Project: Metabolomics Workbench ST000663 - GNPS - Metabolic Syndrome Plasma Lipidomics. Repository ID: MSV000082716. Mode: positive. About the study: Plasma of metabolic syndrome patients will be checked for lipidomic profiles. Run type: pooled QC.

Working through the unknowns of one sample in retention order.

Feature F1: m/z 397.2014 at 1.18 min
strong (>30%): 119.0851 [C9H11+] 135.0799 [C9H11O+] 207.1009 [C12H15O3+ (loss of C12H14O2)] 263.1278 [C15H19O4+ (loss of C9H10O)] 397.2007 [C24H29O5+ precursor]
medium (5-30%): 107.0861 [C8H11+] 133.0644 [C9H9O+] 199.1122 [C14H15O+ (loss of C10H14O4)]
weak (<5%): 101.0238 [C4H5O3+] 129.0541 [C6H9O3+] 145.0995 149.0952 [C10H13O+] 157.1013 [C12H13+] 171.1160 [C13H15+]
Result: Ion formula probably C24H29O5+.
Ranked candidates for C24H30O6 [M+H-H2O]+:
0.10 Dimethyldibenzylidene sorbitol, Cc1ccc(C2OC3COC(c4ccc(C)c(C)c4)OC3C(C(O)CO)O2)cc1C
0.03 Cc1cc(C)cc(C2OC3COC(c4cc(C)cc(C)c4)OC3C(C(O)CO)O2)c1
0.87 not listed

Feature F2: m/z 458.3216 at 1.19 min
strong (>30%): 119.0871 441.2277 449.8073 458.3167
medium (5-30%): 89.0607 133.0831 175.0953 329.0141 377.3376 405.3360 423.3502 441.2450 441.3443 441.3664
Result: Small ions: 89.0607 C4H9O2+.

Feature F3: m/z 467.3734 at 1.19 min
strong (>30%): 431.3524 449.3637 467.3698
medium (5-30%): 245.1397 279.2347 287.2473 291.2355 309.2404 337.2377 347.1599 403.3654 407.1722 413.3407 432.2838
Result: Ion formula probably C28H51O5+. This scan alone may not settle the call.

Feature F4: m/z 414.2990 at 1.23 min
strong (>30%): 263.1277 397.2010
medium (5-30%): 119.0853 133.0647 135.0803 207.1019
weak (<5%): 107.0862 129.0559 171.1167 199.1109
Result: Ion formula probably C26H40NO3+. Some main peaks are unassigned, so the spectrum may be mixed.

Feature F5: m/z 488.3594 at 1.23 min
strong (>30%): 359.2064 [C18H31O7+ (loss of C8H19N)] 415.2144 471.3292 [C26H47O7+ (loss of NH3)] 488.3578 [C26H50NO7+ precursor]
medium (5-30%): 119.0863 [C9H11+] 133.0647 [C9H9O+] 135.0771 233.1163 [C14H17O3+] 249.1101 277.1072 277.2159 337.1604 417.3675 471.2782
Result: Tentatively CC(C)(C)CC(C)(C)c1ccc(OCCOCCOCCOCCOCCOCCO)cc1 (C26H46O7, [M+NH4]+). This scan alone may not settle the call.
Ranked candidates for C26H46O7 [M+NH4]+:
0.62 CC(C)(C)CC(C)(C)c1ccc(OCCOCCOCCOCCOCCOCCO)cc1
0.38 not listed

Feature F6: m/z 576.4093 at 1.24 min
strong (>30%): 559.3884 [C30H55O9+ (loss of NH3)] 576.4106 [C30H58NO9+ precursor]
medium (5-30%): 133.0882 277.2166 [C18H29O2+ (piece *CCOCCOc1ccc(C(C)(C)CC(C)(C)C)cc1)]
weak (<5%): 89.0616 165.0891 177.1094 184.0739 [C9H12O4+•] 221.1362 235.1304 447.2639 473.1910 541.3914 559.2585
Result: [M+NH4]+ of C30H54O9, probably Anapoe-X-114, CC(C)(C)CC(C)(C)c1ccc(OCCOCCOCCOCCOCCOCCOCCOCCO)cc1. This scan alone may not settle the call.
Ranked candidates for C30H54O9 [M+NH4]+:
0.70 Anapoe-X-114, CC(C)(C)CC(C)(C)c1ccc(OCCOCCOCCOCCOCCOCCOCCOCCO)cc1
0.03 CCCCCCCCc1ccc(OCCOCCOCCOCCOCCOCCOCCOCCO)cc1
0.27 not listed

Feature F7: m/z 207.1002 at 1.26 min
strong (>30%): 133.0657 [C9H9O+ (loss of C3H6O2)] 207.1011 [C12H15O3+ precursor]
medium (5-30%): 77.0395 [C6H5+ (loss of C6H10O3)] 79.0585 91.0557 105.0721 107.0878 151.0780
weak (<5%): 57.0392 103.0540 123.0794
Result: The ion is C12H15O3+. This scan alone may not settle the call.

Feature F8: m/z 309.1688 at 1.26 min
strong (>30%): 105.0708 [C8H9+] 133.0661 [C9H9O+ (loss of C8H16O4)] 159.1133 231.1030 [C14H15O3+ (loss of C3H10O2)]
medium (5-30%): 131.0833 159.1222 249.1202
weak (<5%): 69.0359 146.9149
Result: Ion formula probably C17H25O5+.

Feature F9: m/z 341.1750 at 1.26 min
strong (>30%): 133.0660 [C9H9O+] 207.1008 [C12H15O3+ (loss of C9H10O)]
weak (<5%): 105.0682 107.0848 151.0783 159.0014 173.1338
Result: Ion C21H25O4+, likely [M+H]+ of C21H24O4; structure open.
Ranked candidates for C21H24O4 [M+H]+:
0.16 Bisphenol A diglycidyl ether, CC(C)(c1ccc(OCC2CO2)cc1)c1ccc(OCC2CO2)cc1
0.84 not listed

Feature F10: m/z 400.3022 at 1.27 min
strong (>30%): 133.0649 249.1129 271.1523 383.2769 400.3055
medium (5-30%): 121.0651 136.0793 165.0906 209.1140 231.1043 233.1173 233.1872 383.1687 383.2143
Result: Ion formula probably C22H42NO5+. This scan alone may not settle the call.

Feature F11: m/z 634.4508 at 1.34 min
strong (>30%): 617.4264 [C33H61O10+ (loss of NH3)] 634.4516 [C33H64NO10+ precursor]
medium (5-30%): 133.0860 [C6H13O3+] 247.2059 [C17H27O+] 291.2322 [C19H31O2+]
weak (<5%): 89.0608 [C4H9O2+] 165.0909 [C10H13O2+] 177.1122 [C8H17O4+] 221.1382 273.2216 335.2580 [C21H35O3+] 491.2842 [C24H43O10+ (loss of C9H21N)] 573.4025 632.4191
Result: Tentatively Nonoxynol-9, CCCCCCCCCc1ccc(OCCOCCOCCOCCOCCOCCOCCOCCOCCO)cc1 (C33H60O10, [M+NH4]+).
Ranked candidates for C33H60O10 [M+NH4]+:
0.64 Nonoxynol-9, CCCCCCCCCc1ccc(OCCOCCOCCOCCOCCOCCOCCOCCOCCO)cc1
0.07 CCC(C)CCC(CC)c1ccc(OCCOCCOCCOCCOCCOCCOCCOCCOCCO)cc1
0.06 CCC(C)CC(C)(CC)c1ccc(OCCOCCOCCOCCOCCOCCOCCOCCOCCO)cc1
0.04 CCCCCCC(C)(C)c1ccc(OCCOCCOCCOCCOCCOCCOCCOCCOCCO)cc1
0.19 not listed

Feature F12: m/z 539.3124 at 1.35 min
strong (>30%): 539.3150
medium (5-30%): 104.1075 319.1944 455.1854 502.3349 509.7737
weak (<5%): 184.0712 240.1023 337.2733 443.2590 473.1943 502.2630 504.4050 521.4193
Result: Small ions: 104.1075 C5H14NO+.

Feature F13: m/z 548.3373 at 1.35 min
strong (>30%): 184.0734 [C5H15NO4P+] 548.3351 [C27H51NO8P+ precursor]
medium (5-30%): 531.3800
weak (<5%): 86.0962 124.9991 [C2H6O4P+] 133.0844 505.2099 530.3696
Result: Ion formula probably C27H51NO8P+.

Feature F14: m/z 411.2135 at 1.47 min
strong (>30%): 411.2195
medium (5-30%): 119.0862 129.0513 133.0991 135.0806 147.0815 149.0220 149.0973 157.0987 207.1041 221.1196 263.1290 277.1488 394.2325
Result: Small ions: 149.0973 C10H13O+, 119.0862 C9H11+.

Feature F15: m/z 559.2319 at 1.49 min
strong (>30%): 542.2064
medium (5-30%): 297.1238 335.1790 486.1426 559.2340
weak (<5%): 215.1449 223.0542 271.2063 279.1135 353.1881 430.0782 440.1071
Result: Precursor loses NH3 to 542.2064.

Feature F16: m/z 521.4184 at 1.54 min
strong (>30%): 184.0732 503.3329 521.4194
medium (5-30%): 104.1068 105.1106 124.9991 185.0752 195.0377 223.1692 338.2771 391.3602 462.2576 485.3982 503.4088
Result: Precursor loses H2O to 503.4088, 2 H2O to 485.3982. Small ions: 104.1068 C5H14NO+.

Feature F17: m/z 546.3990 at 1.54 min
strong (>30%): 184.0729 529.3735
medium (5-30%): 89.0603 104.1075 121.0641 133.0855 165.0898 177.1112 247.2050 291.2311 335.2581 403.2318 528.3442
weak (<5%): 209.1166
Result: Precursor loses NH3 to 529.3735. Small ions: 104.1075 C5H14NO+, 89.0603 C4H9O2+.

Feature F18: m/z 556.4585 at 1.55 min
strong (>30%): 503.4070 [C32H55O4+ (loss of 2 H2O + NH3)] 521.4183 [C32H57O5+ (loss of H2O + NH3)]
medium (5-30%): 379.2838 391.3569 [C26H47O2+ (loss of C6H15NO4)] 415.2839 467.3864 [C32H51O2+ (loss of H11NO4)] 485.3978 [C32H53O3+ (loss of H9NO3)] 498.3419 539.4296 [C32H59O6+ (loss of NH3)] 556.4536 [C32H62NO6+ precursor]
weak (<5%): 223.1707 343.2614 405.3744 [C27H49O2+ (loss of C5H13NO4)] 526.3028
Result: Ion formula probably C32H62NO6+.
Ranked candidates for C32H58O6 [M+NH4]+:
0.34 13,20-dioxodotriacontanedioic acid, O=C(O)CCCCCCCCCCCC(=O)CCCCCCC(=O)CCCCCCCCCCCC(=O)O
0.66 not listed

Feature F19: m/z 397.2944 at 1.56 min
strong (>30%): 271.1552 [C14H23O5+ (loss of C9H18)] 397.2930 [C23H41O5+ precursor]
medium (5-30%): 71.0847 [C5H11+] 89.0621 121.0655 [C8H9O+] 133.0860 135.0830 165.0887 207.0988 227.1385 247.1952 256.9635 262.1554 380.2179
Result: Ion formula probably C23H41O5+. This ion alone may not settle the call.

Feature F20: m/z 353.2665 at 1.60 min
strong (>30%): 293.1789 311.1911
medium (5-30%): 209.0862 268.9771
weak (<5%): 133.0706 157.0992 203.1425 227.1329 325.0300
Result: Ion formula probably C21H37O4+. This ion alone may not settle the call. Some main peaks are unassigned, so the spectrum may be mixed.

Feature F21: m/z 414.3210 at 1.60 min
strong (>30%): 271.1546 [C14H23O5+ (loss of C9H21N)] 397.2954 [C23H41O5+ (loss of NH3)] 414.3220 [C23H44NO5+ precursor]
medium (5-30%): 89.0615 121.0656 [C8H9O+] 133.0865 165.0911 [C10H13O2+] 209.1171 [C12H17O3+] 247.2065
weak (<5%): 71.0874 85.1026 177.1137 183.1020 291.2316
Result: Ion C23H44NO5+, likely [M+NH4]+ of C23H40O5; structure open.
Ranked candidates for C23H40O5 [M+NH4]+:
0.30 CCCCCCC(C)(C)c1ccc(OCCOCCOCCOCCO)cc1
0.70 not listed

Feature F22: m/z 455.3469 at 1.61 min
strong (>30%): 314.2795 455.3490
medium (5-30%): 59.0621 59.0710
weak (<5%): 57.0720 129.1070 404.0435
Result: The ion is C25H47N2O5+. This ion alone may not settle the call.

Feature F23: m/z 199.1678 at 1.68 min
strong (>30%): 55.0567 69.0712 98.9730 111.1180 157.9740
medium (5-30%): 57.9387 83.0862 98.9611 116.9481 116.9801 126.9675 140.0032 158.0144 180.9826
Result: Not annotated.

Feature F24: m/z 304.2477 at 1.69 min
strong (>30%): 69.0720 111.1177 [C8H15+ (loss of C8H19NO4)] 199.1696 [C12H23O2+ (loss of C4H11NO2)] 287.2227 [C16H31O4+ (loss of NH3)]
medium (5-30%): 304.2494 [C16H34NO4+ precursor]
weak (<5%): 55.0574 71.0513
Result: [M+NH4]+ of C16H30O4, probably 2,2,4-Trimethyl-1,3-pentadienol diisobutyrate, CC(C)C(=O)OCC(C)(C)C(OC(=O)C(C)C)C(C)C.
Ranked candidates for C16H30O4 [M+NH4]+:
0.89 2,2,4-Trimethyl-1,3-pentadienol diisobutyrate, CC(C)C(=O)OCC(C)(C)C(OC(=O)C(C)C)C(C)C
0.11 not listed

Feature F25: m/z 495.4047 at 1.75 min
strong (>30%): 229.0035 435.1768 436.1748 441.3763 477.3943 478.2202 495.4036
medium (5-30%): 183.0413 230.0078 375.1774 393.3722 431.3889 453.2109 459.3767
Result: Ion formula probably C30H55O5+. This scan alone may not settle the call. Some main peaks are unassigned, so the spectrum may be mixed.

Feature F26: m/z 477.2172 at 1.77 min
strong (>30%): 183.0401 229.0023 [C5H11O6P2+] 435.1673 [C19H33O7P2+ (loss of C3H6)] 477.2143 [C22H39O7P2+ precursor]
medium (5-30%): 117.0097 165.0313 [C5H10O4P+] 379.1078 [C15H25O7P2+ (loss of C7H14)]
weak (<5%): 83.0514 147.0195 159.0202 417.1468 417.1746
Result: Ion formula probably C22H39O7P2+.

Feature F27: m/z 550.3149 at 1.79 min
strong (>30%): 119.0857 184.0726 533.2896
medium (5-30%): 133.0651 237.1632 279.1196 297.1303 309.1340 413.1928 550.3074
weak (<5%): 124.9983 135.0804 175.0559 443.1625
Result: Precursor loses NH3 to 533.2896. Small ions: 119.0857 C9H11+. Candidate ion formulas, none certain: C25H48N3O8S+ (88% of fragment height).

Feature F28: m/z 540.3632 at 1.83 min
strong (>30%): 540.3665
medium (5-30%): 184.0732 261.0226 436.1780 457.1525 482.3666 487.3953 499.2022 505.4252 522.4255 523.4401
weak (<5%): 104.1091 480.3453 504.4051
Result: Ion formula probably C26H55NO8P+. This ion alone may not settle the call.

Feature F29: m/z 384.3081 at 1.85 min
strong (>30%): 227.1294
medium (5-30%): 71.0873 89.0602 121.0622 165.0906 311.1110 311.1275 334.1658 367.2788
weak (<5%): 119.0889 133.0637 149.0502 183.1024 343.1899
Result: Candidate ion formulas, none certain: C22H42NO4+ (36% of fragment height). If C22H42NO4+: assigned ions: 227.1294 C12H19O4+, 165.0906 C10H13O2+.
